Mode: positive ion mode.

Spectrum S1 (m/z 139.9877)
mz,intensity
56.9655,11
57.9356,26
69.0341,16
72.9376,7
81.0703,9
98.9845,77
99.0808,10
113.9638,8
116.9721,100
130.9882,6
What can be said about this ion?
No confident match or formula. RT = 437 s

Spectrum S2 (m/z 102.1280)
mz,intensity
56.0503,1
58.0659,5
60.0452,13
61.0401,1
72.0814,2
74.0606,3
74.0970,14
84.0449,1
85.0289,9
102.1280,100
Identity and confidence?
Likely Triethylamine, CCN(CC)CC (C6H15N, [M+H]+). RT = 439 s

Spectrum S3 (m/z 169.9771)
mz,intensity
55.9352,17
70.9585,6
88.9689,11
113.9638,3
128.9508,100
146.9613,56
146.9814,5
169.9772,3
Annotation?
Reads as inorganic or metal-containing ion. (p = 0.80). RT = 441 s

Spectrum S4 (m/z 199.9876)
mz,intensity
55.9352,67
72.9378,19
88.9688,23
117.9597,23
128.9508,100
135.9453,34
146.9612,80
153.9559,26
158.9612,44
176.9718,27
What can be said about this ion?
Reads as inorganic or metal-containing ion. (p = 0.80). RT = 445 s

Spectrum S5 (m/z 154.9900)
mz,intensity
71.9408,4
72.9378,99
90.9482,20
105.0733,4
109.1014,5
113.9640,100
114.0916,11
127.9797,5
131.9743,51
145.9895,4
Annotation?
Reads as inorganic or metal-containing ion. (p = 0.80). RT = 447 s

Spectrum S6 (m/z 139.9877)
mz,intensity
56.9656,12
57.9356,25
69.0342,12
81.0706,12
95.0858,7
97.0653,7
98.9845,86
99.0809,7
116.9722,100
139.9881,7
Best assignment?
No confident match or formula. RT = 449 s

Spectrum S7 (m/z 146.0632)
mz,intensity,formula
55.0551,100,C4H7+ (C2H5NOS lost)
61.0114,66,C2H5S+ (C4H7NO lost)
65.0063,30,CH5OS+ (C5H7N lost)
82.0657,67,C5H8N+ (CH4OS lost)
87.0268,59,C4H7S+ (C2H5NO lost)
98.0603,41,C5H8NO+ (CH4S lost)
101.0423,60,C5H9S+ (CH3NO lost)
121.9663,18,
123.9644,25,
146.0634,57,precursor
What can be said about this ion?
Tentatively 5-methylsulfinylpentyl nitrile, C[S+]([O-])CCCCC#N (C6H11NOS, [M+H]+). Class: Sulfoxides. (p = 0.65). RT = 456 s.
Candidates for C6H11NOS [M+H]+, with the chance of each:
- 5-methylsulfinylpentyl nitrile, C[S+]([O-])CCCCC#N 65%
- none of these 35%

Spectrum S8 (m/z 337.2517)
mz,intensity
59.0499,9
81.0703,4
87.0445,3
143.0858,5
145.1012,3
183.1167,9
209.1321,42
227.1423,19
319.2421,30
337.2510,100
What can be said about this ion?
Losses from the precursor: H2O to 319.2421. Low-mass fragments fit 145.1012 C11H13+, 143.0858 C11H11+, 87.0445 C4H7O2+, 81.0703 C6H9+. RT = 457 s

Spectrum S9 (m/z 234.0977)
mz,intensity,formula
55.0551,12,C4H7+
65.0064,8,CH5OS+
69.0705,60,C5H9+
108.0813,7,C7H10N+
111.1170,5,C8H15+
114.0375,12,C5H8NS+ from *CCCCN=C=S
137.1198,10,
161.0992,11,C8H17OS+ from *CCCCCCC[S+](C)[O-]
170.0997,69,C9H16NS+ from *CCCCCCCCN=C=S
234.0978,100,precursor
Best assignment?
Likely 1-isothiocyanato-8-methanesulfinyloctane, C[S+]([O-])CCCCCCCCN=C=S (C10H19NOS2, [M+H]+). (p = 0.71). RT = 463 s.
Candidates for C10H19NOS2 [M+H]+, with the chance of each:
- 1-isothiocyanato-8-methanesulfinyloctane, C[S+]([O-])CCCCCCCCN=C=S 71%
- none of these 29%

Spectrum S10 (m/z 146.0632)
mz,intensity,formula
55.0551,100,C4H7+ (C2H5NOS lost)
61.0114,66,C2H5S+ (C4H7NO lost)
65.0063,33,CH5OS+ (C5H7N lost)
82.0657,65,C5H8N+ (CH4OS lost)
87.0268,57,C4H7S+ (C2H5NO lost)
98.0604,45,C5H8NO+ (CH4S lost)
101.0423,55,C5H9S+ (CH3NO lost)
121.9662,28,
123.9644,30,
146.0633,56,precursor
Which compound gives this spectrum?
Tentatively 5-methylsulfinylpentyl nitrile, C[S+]([O-])CCCCC#N (C6H11NOS, [M+H]+). (p = 0.54). RT = 467 s.
Candidates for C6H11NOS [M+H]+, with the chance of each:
- 5-methylsulfinylpentyl nitrile, C[S+]([O-])CCCCC#N 54%
- none of these 46%

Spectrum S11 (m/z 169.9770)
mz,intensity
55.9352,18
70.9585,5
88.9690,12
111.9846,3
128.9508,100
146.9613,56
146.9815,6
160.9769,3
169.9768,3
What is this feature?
Reads as inorganic or metal-containing ion. (p = 0.80). RT = 469 s

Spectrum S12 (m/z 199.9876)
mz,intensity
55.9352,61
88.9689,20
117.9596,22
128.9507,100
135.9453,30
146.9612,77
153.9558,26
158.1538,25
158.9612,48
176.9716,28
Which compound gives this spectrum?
Reads as inorganic or metal-containing ion. (p = 0.80). RT = 471 s

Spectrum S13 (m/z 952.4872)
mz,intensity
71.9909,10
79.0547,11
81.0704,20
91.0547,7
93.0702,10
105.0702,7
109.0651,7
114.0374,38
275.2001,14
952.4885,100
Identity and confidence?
Low-mass fragments fit 109.0651 C7H9O+, 105.0702 C8H9+, 93.0702 C7H9+, 91.0547 C7H7+, 81.0704 C6H9+, 79.0547 C6H7+. Commonly read as 91.0547 (benzyl or tropylium), though other structures fit. RT = 477 s

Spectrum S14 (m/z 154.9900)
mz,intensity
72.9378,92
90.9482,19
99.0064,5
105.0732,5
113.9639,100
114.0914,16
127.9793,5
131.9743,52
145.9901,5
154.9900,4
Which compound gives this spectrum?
Reads as inorganic or metal-containing ion. (p = 0.80). RT = 479 s

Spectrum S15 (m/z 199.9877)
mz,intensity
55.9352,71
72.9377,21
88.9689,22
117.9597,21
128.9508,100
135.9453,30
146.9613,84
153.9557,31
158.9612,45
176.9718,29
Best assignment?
Reads as inorganic or metal-containing ion. (p = 0.80). RT = 483 s

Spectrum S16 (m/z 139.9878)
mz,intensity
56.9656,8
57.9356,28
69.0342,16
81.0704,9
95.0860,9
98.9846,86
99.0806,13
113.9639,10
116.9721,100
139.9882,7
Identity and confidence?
No confident match or formula. RT = 488 s

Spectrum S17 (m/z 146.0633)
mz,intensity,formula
55.0551,100,C4H7+ (C2H5NOS lost)
61.0114,65,C2H5S+ (C4H7NO lost)
65.0063,29,CH5OS+ (C5H7N lost)
82.0657,64,C5H8N+ (CH4OS lost)
87.0268,61,C4H7S+ (C2H5NO lost)
98.0604,41,C5H8NO+ (CH4S lost)
101.0423,49,C5H9S+ (CH3NO lost)
121.9664,29,
123.9644,32,
146.0633,59,precursor
What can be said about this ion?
Tentatively 5-methylsulfinylpentyl nitrile, C[S+]([O-])CCCCC#N (C6H11NOS, [M+H]+). (p = 0.54). RT = 490 s.
Candidates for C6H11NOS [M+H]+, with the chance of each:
- 5-methylsulfinylpentyl nitrile, C[S+]([O-])CCCCC#N 54%
- none of these 46%

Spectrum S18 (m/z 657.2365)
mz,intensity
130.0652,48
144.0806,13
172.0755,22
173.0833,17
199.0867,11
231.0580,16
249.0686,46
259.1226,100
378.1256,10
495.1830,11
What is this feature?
Low-mass fragments fit 144.0806 C10H10N+, 130.0652 C9H8N+. Commonly read as 130.0652 (indole methylene), though other structures fit. RT = 492 s

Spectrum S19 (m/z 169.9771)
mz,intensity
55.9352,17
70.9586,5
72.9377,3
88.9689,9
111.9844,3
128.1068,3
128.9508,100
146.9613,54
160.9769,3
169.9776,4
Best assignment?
Reads as inorganic or metal-containing ion. (p = 0.80). RT = 494 s

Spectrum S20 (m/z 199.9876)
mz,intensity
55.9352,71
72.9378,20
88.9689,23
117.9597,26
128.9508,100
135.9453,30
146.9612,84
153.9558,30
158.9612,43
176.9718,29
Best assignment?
Reads as inorganic or metal-containing ion. (p = 0.80). RT = 496 s

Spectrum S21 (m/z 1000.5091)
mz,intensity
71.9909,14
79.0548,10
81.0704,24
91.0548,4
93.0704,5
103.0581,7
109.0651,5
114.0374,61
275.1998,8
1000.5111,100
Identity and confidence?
Low-mass fragments fit 109.0651 C7H9O+, 93.0704 C7H9+, 91.0548 C7H7+, 81.0704 C6H9+, 79.0548 C6H7+. RT = 498 s

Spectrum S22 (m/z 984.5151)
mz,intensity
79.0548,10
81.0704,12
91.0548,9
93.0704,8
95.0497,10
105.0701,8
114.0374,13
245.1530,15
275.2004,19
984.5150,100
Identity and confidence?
Low-mass fragments fit 105.0701 C8H9+, 95.0497 C6H7O+, 93.0704 C7H9+, 91.0548 C7H7+, 81.0704 C6H9+, 79.0548 C6H7+. Commonly read as 91.0548 (benzyl or tropylium), though other structures fit. RT = 498 s

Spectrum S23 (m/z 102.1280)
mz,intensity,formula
57.0343,1,
58.0659,6,C3H8N+ (C3H8 lost)
60.0451,13,
61.0485,1,
72.0814,2,C4H10N+ (C2H6 lost)
74.0607,2,
74.0970,15,C4H12N+ (C2H4 lost)
84.0448,1,
85.0289,7,
102.1280,100,precursor
What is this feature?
Likely Triethylamine, CCN(CC)CC (C6H15N, [M+H]+). Class: Organonitrogen compounds. (p = 0.80). RT = 499 s.
Candidates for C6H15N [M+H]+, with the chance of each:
- Triethylamine, CCN(CC)CC 80%
- none of these 20%

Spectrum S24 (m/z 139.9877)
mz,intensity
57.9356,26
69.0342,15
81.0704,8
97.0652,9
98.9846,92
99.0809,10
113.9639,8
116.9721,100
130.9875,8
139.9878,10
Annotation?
Unassigned. RT = 500 s

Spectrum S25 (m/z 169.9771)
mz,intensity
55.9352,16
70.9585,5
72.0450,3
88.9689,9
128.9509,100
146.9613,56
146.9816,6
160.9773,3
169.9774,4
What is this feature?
Reads as inorganic or metal-containing ion. (p = 0.80). RT = 507 s

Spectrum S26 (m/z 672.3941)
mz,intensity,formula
67.0549,28,C5H7+
109.1015,19,C8H13+
229.1422,21,
247.1688,13,C16H23O2+
265.1797,13,C16H25O3+
321.2059,35,C19H29O4+
339.2156,11,
475.3049,100,C28H43O6+
476.3084,14,
493.3152,30,C28H45O7+
Best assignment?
Ion formula probably C34H58NO12+. (p = 0.56). RT = 509 s

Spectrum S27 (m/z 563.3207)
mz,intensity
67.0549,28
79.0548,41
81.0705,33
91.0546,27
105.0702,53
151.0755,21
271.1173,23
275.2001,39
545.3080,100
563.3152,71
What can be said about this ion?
Low-mass fragments fit 105.0702 C8H9+, 91.0546 C7H7+, 81.0705 C6H9+, 79.0548 C6H7+. Commonly read as 91.0546 (benzyl or tropylium), though other structures fit. RT = 511 s

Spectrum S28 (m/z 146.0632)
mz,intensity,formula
55.0551,100,C4H7+ (C2H5NOS lost)
61.0114,66,C2H5S+ (C4H7NO lost)
65.0063,36,CH5OS+ (C5H7N lost)
82.0657,66,C5H8N+ (CH4OS lost)
87.0268,58,C4H7S+ (C2H5NO lost)
98.0605,45,C5H8NO+ (CH4S lost)
101.0423,58,C5H9S+ (CH3NO lost)
121.9663,32,
123.9645,35,
146.0634,57,precursor
What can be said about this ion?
Tentatively 5-methylsulfinylpentyl nitrile, C[S+]([O-])CCCCC#N (C6H11NOS, [M+H]+). (p = 0.54). RT = 513 s.
Candidates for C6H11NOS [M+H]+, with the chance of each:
- 5-methylsulfinylpentyl nitrile, C[S+]([O-])CCCCC#N 54%
- none of these 46%

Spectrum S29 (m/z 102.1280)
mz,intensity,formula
58.0659,5,C3H8N+ (C3H8 lost)
60.0452,14,
61.0403,1,
61.0485,1,
72.0814,2,C4H10N+ (C2H6 lost)
74.0607,2,
74.0970,14,C4H12N+ (C2H4 lost)
84.0448,1,
85.0289,6,
102.1280,100,precursor
Annotation?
Likely Triethylamine, CCN(CC)CC (C6H15N, [M+H]+). Class: Organonitrogen compounds. (p = 0.81). RT = 513 s.
Candidates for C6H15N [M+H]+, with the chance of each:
- Triethylamine, CCN(CC)CC 81%
- none of these 19%

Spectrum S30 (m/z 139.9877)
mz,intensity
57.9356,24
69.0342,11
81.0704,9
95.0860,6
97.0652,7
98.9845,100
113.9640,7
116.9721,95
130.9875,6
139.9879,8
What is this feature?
Unknown. RT = 513 s

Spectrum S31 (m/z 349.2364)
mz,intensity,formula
67.0547,10,C5H7+
79.0548,11,C6H7+
81.0707,19,C6H9+
91.0546,16,C7H7+
93.0704,10,C7H9+
95.0862,12,C7H11+
105.0701,11,C8H9+
275.2000,80,
293.2117,14,C18H29O3+ (C3H4O lost)
349.2369,100,precursor
What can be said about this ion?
Ion formula C21H33O4+; adduct and structure open. (p = 1.00). RT = 519 s.
Candidates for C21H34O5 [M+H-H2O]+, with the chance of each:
- CCC=CCC1C(=O)C=CC1CCCCCCCC(=O)OCC(O)CO 21%
- none of these 79%

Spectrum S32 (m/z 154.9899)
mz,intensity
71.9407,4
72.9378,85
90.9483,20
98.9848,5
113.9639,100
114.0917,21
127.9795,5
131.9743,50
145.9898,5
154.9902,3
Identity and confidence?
Reads as inorganic or metal-containing ion. (p = 0.80). RT = 526 s

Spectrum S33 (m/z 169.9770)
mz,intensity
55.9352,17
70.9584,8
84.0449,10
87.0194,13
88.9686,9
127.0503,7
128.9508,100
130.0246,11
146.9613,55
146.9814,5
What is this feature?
Reads as inorganic or metal-containing ion. (p = 0.80). RT = 531 s

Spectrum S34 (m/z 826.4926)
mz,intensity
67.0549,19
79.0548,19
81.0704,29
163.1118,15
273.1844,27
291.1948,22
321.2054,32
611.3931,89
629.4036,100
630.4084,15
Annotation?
Likely formula C43H68O14 ([M+NH4]+, ion C43H72NO14+). RT = 533 s

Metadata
Study design: Arabidopsis Col-0 plants were locally inoculated with avirulent or virulent Pseudomonas syringae, or MgCl2 as control, to induce systemic acquired resistance. Metabolomics of local infected leaves and uninfected distal leaves was compared.
Run type: pooled QC
Title: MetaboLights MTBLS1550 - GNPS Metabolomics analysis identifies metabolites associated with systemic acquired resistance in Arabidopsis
Keywords: GNPS Metabolomics MetaboLights
MassIVE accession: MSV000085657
